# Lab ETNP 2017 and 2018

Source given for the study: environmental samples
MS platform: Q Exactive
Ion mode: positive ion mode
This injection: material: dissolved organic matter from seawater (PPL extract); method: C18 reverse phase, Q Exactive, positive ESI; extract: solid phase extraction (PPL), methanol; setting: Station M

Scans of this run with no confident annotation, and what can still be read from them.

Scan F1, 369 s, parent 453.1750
  213.091 56 (C14H13O2+)
  227.108 61 (C15H15O2+)
  241.087 52 (C15H13O3+)
  241.124 52 (C16H17O2+)
  255.102 81 (C16H15O3+)
  269.118 85 (C17H17O3+)
  273.113 45 (C16H17O4+)
  283.097 60
  287.092 49 (C16H15O5+)
  287.128 52 (C17H19O4+)
  297.113 97
  301.108 63 (C17H17O5+)
  301.144 48 (C18H21O4+)
  311.128 57 (C19H19O4+)
  315.124 94 (C18H19O5+)
  325.107 60 (C19H17O5+)
  329.103 50
  329.139 81 (C19H21O5+)
  333.134 46 (C18H21O6+)
  343.119 91 (C19H19O6+)
  347.146 45
  357.134 100 (C20H21O6+ loss of C2H8O4)
  361.128 45 (C19H21O7+ loss of C3H8O3)
  375.146 89
  393.160 46
  403.138 88 (C21H23O8+ loss of CH6O2)
  421.155 96
  435.163 54
-> Likely formula C22H28O10 ([M+H]+, ion C22H29O10+).

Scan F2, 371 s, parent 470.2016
  227.107 36 (C15H15O2+)
  241.086 33 (C15H13O3+)
  241.122 34 (C16H17O2+)
  255.103 41 (C16H15O3+)
  269.117 42
  273.113 34 (C16H17O4+)
  283.097 38
  287.128 35 (C17H19O4+)
  297.113 64
  301.107 44
  315.123 77
  325.108 41 (C19H17O5+)
  329.139 54 (C19H21O5+)
  343.118 64 (C19H19O6+)
  347.150 41 (C19H23O6+)
  357.133 68 (C20H21O6+)
  361.129 61 (C19H21O7+)
  375.101 41
  375.146 96
  385.126 35
  389.164 42
  393.159 53
  403.139 90 (C21H23O8+ loss of CH9NO2)
  407.178 35 (C17H29NO10+•)
  417.150 39
  421.154 100
  435.165 89 (C22H27O9+ loss of H2O + NH3)
  453.181 52
-> The ion is C22H32NO10+.

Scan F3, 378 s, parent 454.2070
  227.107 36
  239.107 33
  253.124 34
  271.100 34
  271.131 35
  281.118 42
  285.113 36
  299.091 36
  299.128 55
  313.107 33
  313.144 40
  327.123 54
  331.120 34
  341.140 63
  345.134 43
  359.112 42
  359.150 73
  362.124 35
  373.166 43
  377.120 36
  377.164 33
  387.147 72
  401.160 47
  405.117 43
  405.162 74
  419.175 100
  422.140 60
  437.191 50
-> The ion is C22H32NO9+. This ion alone may not settle the call.

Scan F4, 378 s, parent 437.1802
  211.112 50 (C15H15O+)
  225.092 48 (C15H13O2+)
  227.107 50 (C15H15O2+)
  239.108 63 (C16H15O2+)
  253.123 78 (C17H17O2+)
  257.117 58 (C16H17O3+)
  267.104 52
  271.097 62 (C16H15O4+)
  271.132 57
  281.118 83
  285.113 56 (C17H17O4+)
  299.092 46
  299.128 93 (C18H19O4+)
  309.113 46 (C19H17O4+)
  313.108 60
  313.144 76 (C19H21O4+)
  327.124 76 (C19H19O5+)
  331.117 48 (C18H19O6+)
  341.139 72 (C20H21O5+ loss of C2H8O4)
  345.137 58
  359.109 48
  359.151 88 (C20H23O6+ loss of C2H6O3)
  369.134 44 (C21H21O6+ loss of CH8O3)
  377.166 48
  387.145 61 (C21H23O7+ loss of CH6O2)
  405.108 53
  405.162 100
  419.176 65
-> The ion is C22H29O9+.

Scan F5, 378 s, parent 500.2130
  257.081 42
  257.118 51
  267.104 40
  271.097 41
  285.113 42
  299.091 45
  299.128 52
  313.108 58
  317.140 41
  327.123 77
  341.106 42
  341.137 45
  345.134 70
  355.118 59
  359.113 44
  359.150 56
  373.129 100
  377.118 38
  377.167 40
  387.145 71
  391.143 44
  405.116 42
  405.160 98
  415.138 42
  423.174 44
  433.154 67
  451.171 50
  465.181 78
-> The ion is C23H34NO11+. This scan alone may not settle the call.

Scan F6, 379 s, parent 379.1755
  199.112 49 (C14H15O+)
  213.092 63 (C14H13O2+)
  213.127 49 (C15H17O+)
  227.107 64 (C15H15O2+)
  231.102 49 (C14H15O3+)
  241.086 65
  241.123 68 (C16H17O2+)
  245.117 58 (C15H17O3+)
  255.101 52
  255.139 66 (C17H19O2+)
  259.097 71 (C15H15O4+)
  259.134 55 (C16H19O3+)
  273.113 68 (C16H17O4+)
  273.149 51 (C17H21O3+)
  283.133 72 (C18H19O3+ loss of C2H8O4)
  287.092 59
  287.129 58 (C17H19O4+ loss of C3H8O3)
  301.107 84 (C17H17O5+ loss of C3H10O2)
  301.144 99 (C18H21O4+ loss of C2H6O3)
  315.160 54 (C19H23O4+ loss of CH2O2 + H2O)
  319.119 62 (C17H19O6+ loss of C3H8O)
  319.157 58
  329.139 67 (C19H21O5+ loss of CH6O2)
  347.114 56
  347.153 68
  361.128 51
  361.167 69 (C20H25O6+ loss of H2O)
  379.179 100 (C20H27O7+ (precursor))
-> Likely formula C20H26O7 ([M+H]+, ion C20H27O7+).

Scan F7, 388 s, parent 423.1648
  199.112 14 (C14H15O+)
  201.091 14 (C13H13O2+)
  211.112 16 (C15H15O+)
  213.091 14 (C14H13O2+)
  215.107 17 (C14H15O2+)
  225.092 20 (C15H13O2+)
  229.123 14 (C15H17O2+)
  239.108 16 (C16H15O2+)
  241.123 16 (C16H17O2+)
  243.102 18 (C15H15O3+)
  257.118 22 (C16H17O3+)
  267.102 18
  271.097 19 (C16H15O4+)
  271.133 16 (C17H19O3+)
  285.113 30 (C17H17O4+)
  299.128 23 (C18H19O4+)
  303.124 19 (C17H19O5+)
  313.108 23 (C18H17O5+)
  313.144 14 (C19H21O4+)
  317.140 21 (C18H21O5+)
  327.123 19 (C19H19O5+ loss of C2H8O4)
  331.119 21 (C18H19O6+ loss of C3H8O3)
  345.134 32 (C19H21O6+ loss of C2H6O3)
  363.146 21
  373.126 20
  391.139 23 (C20H23O8+ loss of CH4O)
  405.150 16
  423.164 100 (C21H27O9+ (precursor))
-> Likely formula C21H26O9 ([M+H]+, ion C21H27O9+).

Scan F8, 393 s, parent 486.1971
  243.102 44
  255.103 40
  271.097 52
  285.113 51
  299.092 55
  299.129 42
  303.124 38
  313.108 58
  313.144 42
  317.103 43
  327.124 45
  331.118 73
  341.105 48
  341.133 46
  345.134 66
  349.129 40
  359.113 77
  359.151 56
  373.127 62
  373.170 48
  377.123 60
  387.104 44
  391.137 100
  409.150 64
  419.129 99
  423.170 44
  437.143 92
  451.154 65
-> The ion is C22H32NO11+.

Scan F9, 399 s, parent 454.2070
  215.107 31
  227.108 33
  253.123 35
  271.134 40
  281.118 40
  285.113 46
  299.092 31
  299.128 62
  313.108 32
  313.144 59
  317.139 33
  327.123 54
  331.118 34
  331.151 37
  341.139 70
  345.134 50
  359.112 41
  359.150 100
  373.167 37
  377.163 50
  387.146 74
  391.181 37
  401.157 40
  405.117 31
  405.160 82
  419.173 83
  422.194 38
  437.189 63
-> The ion is C22H32NO9+. This scan alone may not settle the call.

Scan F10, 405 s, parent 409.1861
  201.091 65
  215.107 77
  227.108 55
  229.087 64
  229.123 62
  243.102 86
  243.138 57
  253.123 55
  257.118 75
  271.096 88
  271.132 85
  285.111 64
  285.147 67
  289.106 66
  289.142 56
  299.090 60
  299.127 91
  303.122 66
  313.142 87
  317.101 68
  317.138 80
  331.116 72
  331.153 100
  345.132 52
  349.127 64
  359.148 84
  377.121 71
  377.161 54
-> The ion is C21H29O8+. This scan alone may not settle the call.

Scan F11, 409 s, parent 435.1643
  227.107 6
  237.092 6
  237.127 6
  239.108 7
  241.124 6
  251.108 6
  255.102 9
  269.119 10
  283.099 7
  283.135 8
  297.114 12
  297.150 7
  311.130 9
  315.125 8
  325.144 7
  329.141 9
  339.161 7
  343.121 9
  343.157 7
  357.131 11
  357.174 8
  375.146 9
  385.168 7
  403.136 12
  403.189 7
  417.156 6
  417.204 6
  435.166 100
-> Likely formula C22H26O9 ([M+H]+, ion C22H27O9+).

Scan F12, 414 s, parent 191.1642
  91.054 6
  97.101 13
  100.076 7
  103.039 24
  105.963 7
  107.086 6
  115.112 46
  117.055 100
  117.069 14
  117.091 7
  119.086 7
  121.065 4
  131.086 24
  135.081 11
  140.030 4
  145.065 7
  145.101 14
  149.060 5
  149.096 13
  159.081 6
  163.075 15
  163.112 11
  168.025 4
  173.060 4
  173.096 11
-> Best ion formula, uncertain: C10H23O3+. Some main peaks are unassigned, so the spectrum may be mixed.

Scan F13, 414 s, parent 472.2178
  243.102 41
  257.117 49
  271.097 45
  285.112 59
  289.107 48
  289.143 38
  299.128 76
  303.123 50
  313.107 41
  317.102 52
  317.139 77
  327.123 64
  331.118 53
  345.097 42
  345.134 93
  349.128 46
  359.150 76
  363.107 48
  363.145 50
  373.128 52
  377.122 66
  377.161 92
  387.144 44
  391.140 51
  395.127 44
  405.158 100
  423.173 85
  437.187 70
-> The ion is C22H34NO10+.

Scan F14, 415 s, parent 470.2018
  227.108 32 (C15H15O2+)
  255.102 38 (C16H15O3+)
  269.118 46
  273.112 32 (C16H17O4+)
  283.097 46
  283.133 28
  287.128 34 (C17H19O4+)
  297.113 47
  301.107 46
  315.123 66
  325.107 30 (C19H17O5+)
  329.139 44 (C19H21O5+)
  333.134 32 (C18H21O6+)
  343.118 66 (C19H19O6+)
  347.150 40 (C19H23O6+)
  357.134 55 (C20H21O6+)
  361.128 52 (C19H21O7+)
  371.109 32
  375.144 94 (C20H23O7+ loss of C2H9NO3)
  389.118 38
  389.164 29
  393.156 37 (C20H25O8+ loss of C2H7NO2)
  403.136 72
  407.172 41
  417.148 30
  421.148 100
  435.161 90
  453.174 40
-> Likely formula C22H28O10 ([M+NH4]+, ion C22H32NO10+).

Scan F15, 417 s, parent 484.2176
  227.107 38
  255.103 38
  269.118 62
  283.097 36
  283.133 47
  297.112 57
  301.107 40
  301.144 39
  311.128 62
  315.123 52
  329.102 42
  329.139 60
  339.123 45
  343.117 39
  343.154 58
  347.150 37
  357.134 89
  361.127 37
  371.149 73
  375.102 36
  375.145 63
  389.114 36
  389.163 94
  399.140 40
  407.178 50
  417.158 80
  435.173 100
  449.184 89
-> The ion is C23H34NO10+.

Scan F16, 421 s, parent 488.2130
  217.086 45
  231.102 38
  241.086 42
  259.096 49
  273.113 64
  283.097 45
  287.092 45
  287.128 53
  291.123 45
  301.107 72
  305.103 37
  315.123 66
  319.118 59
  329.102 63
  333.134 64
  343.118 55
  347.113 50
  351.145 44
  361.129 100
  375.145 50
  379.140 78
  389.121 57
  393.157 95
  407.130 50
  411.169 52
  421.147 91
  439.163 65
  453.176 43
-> Likely formula C22H30O11 ([M+NH4]+, ion C22H34NO11+).

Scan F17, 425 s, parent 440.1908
  215.107 30 (C14H15O2+)
  241.124 28 (C16H17O2+)
  257.117 48 (C16H17O3+)
  271.097 35
  285.113 59
  299.128 40 (C18H19O4+)
  303.123 39 (C17H19O5+)
  313.107 54 (C18H17O5+)
  313.144 33 (C19H21O4+)
  317.139 37 (C18H21O5+)
  327.123 42 (C19H19O5+)
  327.160 45 (C20H23O4+)
  331.118 52 (C18H19O6+)
  331.155 34 (C19H23O5+)
  345.134 79 (C19H21O6+ loss of C2H9NO3)
  345.171 43 (C20H25O5+ loss of CH5NO4)
  359.114 29 (C19H19O7+ loss of C2H11NO2)
  359.150 30 (C20H23O6+ loss of CH7NO3)
  363.144 74 (C19H23O7+ loss of C2H7NO2)
  373.128 62 (C20H21O7+ loss of CH9NO2)
  373.166 46
  377.160 45 (C20H25O7+ loss of CH5NO2)
  391.136 100
  391.178 28
  405.148 61
  405.193 41
  408.172 50
  423.159 57
-> Likely formula C21H26O9 ([M+NH4]+, ion C21H30NO9+).

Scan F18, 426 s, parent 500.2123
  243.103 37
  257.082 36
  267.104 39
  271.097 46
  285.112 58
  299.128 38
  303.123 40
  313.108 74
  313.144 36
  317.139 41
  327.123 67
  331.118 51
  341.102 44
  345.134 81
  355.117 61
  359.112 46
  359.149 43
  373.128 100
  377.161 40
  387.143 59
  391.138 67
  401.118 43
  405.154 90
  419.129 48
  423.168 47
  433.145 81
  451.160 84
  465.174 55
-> The ion is C23H34NO11+.

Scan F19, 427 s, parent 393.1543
  185.096 15 (C13H13O+)
  199.112 13 (C14H15O+)
  213.092 15 (C14H13O2+)
  227.107 23 (C15H15O2+)
  241.086 14 (C15H13O3+)
  241.123 21 (C16H17O2+)
  245.117 15 (C15H17O3+)
  255.102 23 (C16H15O3+)
  255.138 18 (C17H19O2+)
  269.118 17 (C17H17O3+)
  269.154 15 (C18H21O2+)
  273.112 23 (C16H17O4+)
  273.148 13 (C17H21O3+)
  283.097 14 (C17H15O4+)
  283.133 15 (C18H19O3+)
  287.128 23 (C17H19O4+)
  297.149 16 (C19H21O3+ loss of CH4O5)
  301.107 24 (C17H17O5+ loss of C3H8O3)
  301.144 18 (C18H21O4+ loss of C2H4O4)
  315.123 29 (C18H19O5+ loss of C2H6O3)
  315.160 25 (C19H23O4+ loss of CH2O4)
  333.134 20 (C18H21O6+ loss of C2H4O2)
  343.118 16 (C19H19O6+ loss of CH6O2)
  343.155 18
  361.128 25 (C19H21O7+ loss of CH4O)
  361.166 14
  375.184 17
  393.153 100 (C20H25O8+ (precursor))
-> Best ion formula, uncertain: C20H25O8+.
